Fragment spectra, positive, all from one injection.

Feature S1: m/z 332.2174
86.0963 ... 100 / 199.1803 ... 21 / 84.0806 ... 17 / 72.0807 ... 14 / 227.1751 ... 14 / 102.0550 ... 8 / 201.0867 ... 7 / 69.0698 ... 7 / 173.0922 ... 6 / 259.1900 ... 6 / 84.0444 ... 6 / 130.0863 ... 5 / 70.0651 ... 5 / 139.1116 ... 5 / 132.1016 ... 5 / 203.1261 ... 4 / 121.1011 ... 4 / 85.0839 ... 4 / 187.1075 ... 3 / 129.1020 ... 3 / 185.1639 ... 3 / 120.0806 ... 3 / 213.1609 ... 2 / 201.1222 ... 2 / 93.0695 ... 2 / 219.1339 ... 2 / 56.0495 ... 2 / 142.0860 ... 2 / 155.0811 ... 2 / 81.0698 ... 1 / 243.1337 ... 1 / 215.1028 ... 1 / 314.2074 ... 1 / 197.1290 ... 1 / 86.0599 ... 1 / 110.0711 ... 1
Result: C15H30N3O5+; most likely C15H29N3O5 as [M+H]+. No structure assigned. Likely class: Polypeptides. Retention 194 s.
Structure candidates for C15H29N3O5 [M+H]+, most likely first: Ile-Ile-Ser, CCC(C)C(N)C(=O)NC(C(=O)NC(CO)C(=O)O)C(C)CC 9% | Ile-Leu-Ser, CCC(C)C(N)C(=O)NC(CC(C)C)C(=O)NC(CO)C(=O)O 8% | Leu-Ile-Ser, CCC(C)C(NC(=O)C(N)CC(C)C)C(=O)NC(CO)C(=O)O 7% | Leu-Leu-Ser, CC(C)CC(N)C(=O)NC(CC(C)C)C(=O)NC(CO)C(=O)O 5% | not listed 71%
Peak formulas, by exact mass: 69.0698: C5H9+ | 70.0651: C4H8N+ | 72.0807: C4H10N+ | 84.0444: C4H6NO+ | 84.0806: C5H10N+ | 86.0963: C5H12N+ | 102.0550: C4H8NO2+ | 121.1011: C9H13+ | 130.0863: C6H12NO2+ | 132.1016: C6H14NO2+ | 139.1116: C9H15O+ | 173.0922: C7H13N2O3+ | 199.1803: C11H23N2O+ | 201.0867: C8H13N2O4+ | 227.1751: C12H23N2O2+ | 259.1900: C14H27O4+ (CH3N3O lost)

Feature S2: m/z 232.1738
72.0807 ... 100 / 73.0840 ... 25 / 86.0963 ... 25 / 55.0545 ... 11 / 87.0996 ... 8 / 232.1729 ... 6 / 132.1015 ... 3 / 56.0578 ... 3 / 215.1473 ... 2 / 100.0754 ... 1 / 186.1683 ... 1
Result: C11H23N2O3+; most likely C11H22N2O3 as [M+H]+. No structure assigned. Likely class: Carboxylic acids and derivatives. What was isolated is the M+1 isotope of that ion. Retention 195 s.

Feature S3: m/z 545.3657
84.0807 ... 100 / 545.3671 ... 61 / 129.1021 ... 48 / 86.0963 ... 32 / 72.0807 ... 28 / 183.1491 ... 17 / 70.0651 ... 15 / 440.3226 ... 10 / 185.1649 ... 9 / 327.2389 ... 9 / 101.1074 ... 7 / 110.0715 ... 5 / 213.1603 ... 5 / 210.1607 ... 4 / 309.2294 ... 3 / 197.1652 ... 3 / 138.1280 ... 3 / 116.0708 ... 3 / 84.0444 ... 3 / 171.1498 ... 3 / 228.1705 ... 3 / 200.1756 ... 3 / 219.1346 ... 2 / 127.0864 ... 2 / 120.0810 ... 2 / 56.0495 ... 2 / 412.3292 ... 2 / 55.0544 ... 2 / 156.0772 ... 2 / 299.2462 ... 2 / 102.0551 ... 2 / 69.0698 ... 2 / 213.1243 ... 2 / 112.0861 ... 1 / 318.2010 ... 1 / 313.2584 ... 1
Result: C25H49N6O7+; most likely C25H48N6O7 as [M+H]+. No structure assigned. Likely class: Carboxylic acids and derivatives. Retention 196 s.
Structure candidates for C25H48N6O7 [M+H]+, most likely first: CCC(C)C(NC(=O)C(NC(=O)C(NC(=O)C(N)CCCCN)C(C)C)C(C)C)C(=O)NC(CO)C(=O)O (in silico) 9% | CC(C)CC(NC(=O)C(NC(=O)C(NC(=O)C(N)CCCCN)C(C)C)C(C)C)C(=O)NC(CO)C(=O)O (in silico) 3% | not listed 88%
Peak formulas, by exact mass: 70.0651: C4H8N+ | 72.0807: C4H10N+ | 84.0807: C5H10N+ | 86.0963: C5H12N+ | 101.1074: C5H13N2+ | 110.0715: C5H8N3+ | 129.1021: C6H13N2O+ | 183.1491: C10H19N2O+ | 185.1649: C10H21N2O+ | 213.1603: C11H21N2O2+ | 327.2389: C16H31N4O3+ | 440.3226: C22H42N5O4+ | 545.3671: C25H49N6O7+ precursor

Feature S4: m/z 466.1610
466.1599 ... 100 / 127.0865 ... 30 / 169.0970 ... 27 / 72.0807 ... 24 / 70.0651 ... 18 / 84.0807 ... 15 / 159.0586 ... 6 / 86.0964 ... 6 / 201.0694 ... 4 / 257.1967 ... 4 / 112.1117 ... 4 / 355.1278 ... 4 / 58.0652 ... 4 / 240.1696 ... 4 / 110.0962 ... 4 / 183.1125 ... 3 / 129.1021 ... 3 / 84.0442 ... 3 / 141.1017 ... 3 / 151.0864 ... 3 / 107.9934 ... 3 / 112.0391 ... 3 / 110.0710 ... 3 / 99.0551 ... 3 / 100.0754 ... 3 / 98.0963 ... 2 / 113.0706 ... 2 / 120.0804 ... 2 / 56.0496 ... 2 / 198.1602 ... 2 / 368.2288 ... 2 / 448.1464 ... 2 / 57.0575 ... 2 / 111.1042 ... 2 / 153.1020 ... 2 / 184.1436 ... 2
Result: Formula candidates: C25H28N3O2S2+ (96% of fragment height); C19H29N3NaO7S+ (92% of fragment height). Top candidate: [M+H]+ of C25H27N3O2S2. Assuming C25H28N3O2S2+: main product ions: 355.1278 C20H23N2S2+, 198.1602 C10H20N3O+, 184.1436 C9H18N3O+, 183.1125 C9H15N2O2+, 169.0970 C8H13N2O2+, 159.0586 C6H11N2OS+, 153.1020 C8H13N2O+, 151.0864 C8H11N2O+, 141.1017 C7H13N2O+, 129.1021 C6H13N2O+, 127.0865 C6H11N2O+, 120.0804 C8H10N+, 113.0706 C5H9N2O+, 112.1117 C7H14N+, 112.0391 C5H6NO2+, 110.0962 C7H12N+, 110.0710 C5H8N3+, 107.9934 C2H6NS2+, 100.0754 C5H10NO+, 99.0551 C4H7N2O+, 98.0963 C6H12N+, 86.0964 C5H12N+, 84.0807 C5H10N+, 84.0442 C4H6NO+, 72.0807 C4H10N+, 70.0651 C4H8N+, 58.0652 C3H8N+, 56.0496 C3H6N+. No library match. Retention 196 s.

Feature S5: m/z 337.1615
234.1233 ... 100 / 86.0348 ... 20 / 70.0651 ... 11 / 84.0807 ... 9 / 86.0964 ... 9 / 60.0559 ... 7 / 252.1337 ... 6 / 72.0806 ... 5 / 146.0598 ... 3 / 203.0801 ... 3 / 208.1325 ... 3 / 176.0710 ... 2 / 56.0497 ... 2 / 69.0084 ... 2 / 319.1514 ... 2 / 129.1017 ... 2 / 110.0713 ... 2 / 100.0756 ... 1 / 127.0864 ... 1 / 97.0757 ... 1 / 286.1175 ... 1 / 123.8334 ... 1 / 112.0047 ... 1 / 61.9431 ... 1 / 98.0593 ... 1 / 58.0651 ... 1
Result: Best ion formula, uncertain: C14H21N6O4+. This ion alone may not settle the call. Retention 197 s.
Peak formulas, by exact mass: 70.0651: C4H8N+ | 72.0806: C4H10N+ | 84.0807: C5H10N+ | 86.0964: C5H12N+ | 234.1233: C12H16N3O2+ | 252.1337: C12H18N3O3+ (C2H3N3O lost)

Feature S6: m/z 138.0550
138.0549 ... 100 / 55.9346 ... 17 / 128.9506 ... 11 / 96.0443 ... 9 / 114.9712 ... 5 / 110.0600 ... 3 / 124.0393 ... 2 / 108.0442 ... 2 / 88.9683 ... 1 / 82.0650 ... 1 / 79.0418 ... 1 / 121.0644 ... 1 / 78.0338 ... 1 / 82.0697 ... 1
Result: Ion formula C7H8NO2+; adduct and structure open. Retention 197 s.

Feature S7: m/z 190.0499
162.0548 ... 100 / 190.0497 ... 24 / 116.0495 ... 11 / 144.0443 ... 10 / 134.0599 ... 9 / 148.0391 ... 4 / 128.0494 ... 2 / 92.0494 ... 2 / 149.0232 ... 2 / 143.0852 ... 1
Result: Likely Kynurenic acid, O=C(O)c1cc(=O)c2ccccc2[nH]1 (C10H7NO3, [M+H]+). Likely class: Quinolines and derivatives. Retention 198 s.
Structure candidates for C10H7NO3 [M+H]+, most likely first: Kynurenic acid, O=C(O)c1cc(=O)c2ccccc2[nH]1 79% | 8-hydroxy-2-quinolinecarboxylic acid, O=C(O)c1ccc2cccc(O)c2n1 5% | not listed 16%
Peak formulas, by exact mass: 116.0495: C8H6N+ (C2H2O3 lost) | 134.0599: C8H8NO+ (C2O2 lost) | 144.0443: C9H6NO+ (CH2O2 lost) | 162.0548: C9H8NO2+ (CO lost) | 190.0497: C10H8NO3+ precursor

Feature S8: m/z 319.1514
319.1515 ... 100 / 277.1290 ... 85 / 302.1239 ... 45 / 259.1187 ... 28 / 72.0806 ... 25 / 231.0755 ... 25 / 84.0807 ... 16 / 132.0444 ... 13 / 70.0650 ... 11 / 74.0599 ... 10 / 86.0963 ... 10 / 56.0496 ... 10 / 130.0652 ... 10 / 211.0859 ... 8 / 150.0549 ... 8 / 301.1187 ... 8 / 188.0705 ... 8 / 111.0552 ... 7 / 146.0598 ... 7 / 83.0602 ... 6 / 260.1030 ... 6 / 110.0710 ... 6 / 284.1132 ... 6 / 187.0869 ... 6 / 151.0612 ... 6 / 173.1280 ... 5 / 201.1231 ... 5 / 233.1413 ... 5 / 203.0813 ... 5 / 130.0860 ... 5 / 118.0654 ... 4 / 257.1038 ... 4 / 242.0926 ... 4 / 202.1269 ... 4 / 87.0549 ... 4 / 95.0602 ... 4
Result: Best ion formula, uncertain: C14H19N6O3+. A better scan would help confirm this. Retention 200 s.
Peak formulas, by exact mass: 56.0496: C3H6N+ | 70.0650: C4H8N+ | 72.0806: C4H10N+ | 74.0599: C3H8NO+ | 83.0602: C4H7N2+ | 84.0807: C5H10N+ | 86.0963: C5H12N+ | 87.0549: C3H7N2O+ | 95.0602: C5H7N2+ | 110.0710: C5H8N3+ | 111.0552: C5H7N2O+ | 118.0654: C8H8N+ | 130.0652: C9H8N+ | 130.0860: C6H12NO2+ | 132.0444: C8H6NO+ | 146.0598: C9H8NO+ | 150.0549: C8H8NO2+ | 151.0612: C6H7N4O+ | 187.0869: C11H11N2O+ | 188.0705: C11H10NO2+ | 203.0813: C11H11N2O2+ | 231.0755: C12H11N2O3+ (C2H8N4 lost) | 242.0926: C13H12N3O2+ (CH7N3O lost) | 257.1038: C13H13N4O2+ (CH6N2O lost) | 259.1187: C13H15N4O2+ (CH4N2O lost) | 260.1030: C13H14N3O3+ (CH5N3 lost) | 277.1290: C13H17N4O3+ (CH2N2 lost) | 284.1132: C14H14N5O2+ (H2O + NH3 lost) | 302.1239: C14H16N5O3+ (NH3 lost) | 319.1515: C14H19N6O3+ precursor

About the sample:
Species: Mus musculus
MS platform: Q Exactive
Study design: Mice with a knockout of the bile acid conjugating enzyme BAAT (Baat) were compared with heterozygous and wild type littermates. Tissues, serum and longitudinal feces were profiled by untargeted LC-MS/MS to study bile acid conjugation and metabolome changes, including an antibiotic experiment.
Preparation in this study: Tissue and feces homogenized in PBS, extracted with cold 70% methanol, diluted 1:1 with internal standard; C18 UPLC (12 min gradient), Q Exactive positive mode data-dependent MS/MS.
Material: feces
Genotype: heterozygous Baat knockout
Extract: 70% methanol
Data set: BAAT knockout mouse metabolome
